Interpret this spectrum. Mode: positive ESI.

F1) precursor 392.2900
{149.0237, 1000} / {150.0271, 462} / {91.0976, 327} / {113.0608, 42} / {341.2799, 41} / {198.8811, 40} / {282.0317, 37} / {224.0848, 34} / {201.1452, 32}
Ion formula probably C24H39O4+. The selected precursor is its M+1 isotope peak. RT = 14.9 min

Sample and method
Acquired on: LTQ Velos ETD
Run type: pooled QC
Method: lipidomics LC-MS/MS positive mode
Data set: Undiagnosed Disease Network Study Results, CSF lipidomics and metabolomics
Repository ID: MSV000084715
